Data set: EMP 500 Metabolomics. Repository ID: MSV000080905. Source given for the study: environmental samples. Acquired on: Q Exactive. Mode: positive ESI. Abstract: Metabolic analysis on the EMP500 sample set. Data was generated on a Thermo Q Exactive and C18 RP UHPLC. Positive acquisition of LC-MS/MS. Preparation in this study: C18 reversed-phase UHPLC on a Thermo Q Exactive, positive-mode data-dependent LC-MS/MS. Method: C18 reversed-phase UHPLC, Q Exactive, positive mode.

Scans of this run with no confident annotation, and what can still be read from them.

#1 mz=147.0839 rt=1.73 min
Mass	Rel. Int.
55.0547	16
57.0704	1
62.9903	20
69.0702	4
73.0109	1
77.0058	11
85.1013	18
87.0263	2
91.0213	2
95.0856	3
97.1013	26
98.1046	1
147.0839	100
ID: C7H15OS+; most likely C7H14OS as [M+H]+. No structure assigned.
Fragment ions: 147.0839 C7H15OS+ (precursor); 97.1013 C7H13+; 95.0856 C7H11+; 91.0213 C3H7OS+; 87.0263 C4H7S+; 85.1013 C6H13+; 77.0058 C2H5OS+; 73.0109 C3H5S+; 69.0702 C5H9+; 62.9903 CH3OS+; 57.0704 C4H9+; 55.0547 C4H7+

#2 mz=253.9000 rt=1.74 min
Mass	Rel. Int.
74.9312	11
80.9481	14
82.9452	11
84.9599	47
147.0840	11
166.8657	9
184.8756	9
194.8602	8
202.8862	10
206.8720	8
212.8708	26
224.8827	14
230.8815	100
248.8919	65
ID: Likely inorganic or metal-containing ion.

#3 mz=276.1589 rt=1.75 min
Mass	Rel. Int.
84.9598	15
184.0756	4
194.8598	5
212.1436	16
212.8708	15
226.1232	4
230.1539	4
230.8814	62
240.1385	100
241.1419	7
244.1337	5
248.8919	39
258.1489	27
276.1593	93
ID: Best ion formula, uncertain: C16H22NO3+.
Fragment ions: 276.1593 C16H22NO3+ (precursor); 258.1489 C16H20NO2+; 244.1337 C15H18NO2+; 240.1385 C16H18NO+; 230.1539 C15H20NO+; 226.1232 C15H16NO+; 212.1436 C15H18N+
Structure candidates for C16H21NO3 [M+H]+, most likely first: Annotine, CC12CC34C5CCCN3CC=CC4(O)C1CC5OC2=O 0.10; not listed 0.90

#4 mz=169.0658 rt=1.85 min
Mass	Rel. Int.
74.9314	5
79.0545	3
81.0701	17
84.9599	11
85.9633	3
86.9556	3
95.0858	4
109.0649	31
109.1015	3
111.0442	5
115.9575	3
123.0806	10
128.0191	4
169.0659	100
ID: The ion is C7H14NaOS+. Another ion of the same compound would help confirm this.

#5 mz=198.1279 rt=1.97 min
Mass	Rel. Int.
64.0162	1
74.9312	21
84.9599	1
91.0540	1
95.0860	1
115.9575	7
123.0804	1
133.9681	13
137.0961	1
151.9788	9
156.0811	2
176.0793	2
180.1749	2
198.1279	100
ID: Best ion formula, uncertain: C14H16N+. This scan alone may not settle the call.

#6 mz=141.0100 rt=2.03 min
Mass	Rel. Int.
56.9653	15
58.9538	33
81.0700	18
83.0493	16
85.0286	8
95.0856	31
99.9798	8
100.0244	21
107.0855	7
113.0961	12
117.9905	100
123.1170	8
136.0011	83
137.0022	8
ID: Not annotated.

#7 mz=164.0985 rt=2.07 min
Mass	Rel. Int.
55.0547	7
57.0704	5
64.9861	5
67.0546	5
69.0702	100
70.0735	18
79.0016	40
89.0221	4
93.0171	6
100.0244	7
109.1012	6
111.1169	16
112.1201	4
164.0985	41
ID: Unknown.

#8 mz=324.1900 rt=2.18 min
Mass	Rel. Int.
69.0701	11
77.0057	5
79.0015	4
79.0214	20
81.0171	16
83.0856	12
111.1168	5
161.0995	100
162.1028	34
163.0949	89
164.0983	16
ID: Fragments with one fitting formula: 111.1168 C8H15+, 83.0856 C6H11+, 69.0701 C5H9+.
